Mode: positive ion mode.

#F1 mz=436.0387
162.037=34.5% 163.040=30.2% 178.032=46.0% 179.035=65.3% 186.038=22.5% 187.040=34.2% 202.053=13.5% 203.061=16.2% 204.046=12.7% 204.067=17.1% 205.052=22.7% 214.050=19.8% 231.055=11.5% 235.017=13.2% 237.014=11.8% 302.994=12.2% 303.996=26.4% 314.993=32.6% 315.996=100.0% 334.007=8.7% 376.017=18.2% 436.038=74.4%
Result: Mass differences fit C2H4O2 to 376.017, C5H8O4 to 303.996. Formula: undetermined. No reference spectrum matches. tR 3.5 min.

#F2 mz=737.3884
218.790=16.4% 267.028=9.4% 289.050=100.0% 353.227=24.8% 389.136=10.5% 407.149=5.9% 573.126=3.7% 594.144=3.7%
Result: Ranked ion formulas (unconfirmed): C40H58NaO11+ (75% of fragment height). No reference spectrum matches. tR 3.4 min.

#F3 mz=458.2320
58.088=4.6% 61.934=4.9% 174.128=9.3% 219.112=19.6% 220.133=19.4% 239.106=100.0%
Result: Low-mass fragments fit 174.128 C12H16N+. Formula: undetermined. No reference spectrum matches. tR 3.8 min.

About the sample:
Source: Staphylococcus
MS platform: Q Exactive HF
Preparation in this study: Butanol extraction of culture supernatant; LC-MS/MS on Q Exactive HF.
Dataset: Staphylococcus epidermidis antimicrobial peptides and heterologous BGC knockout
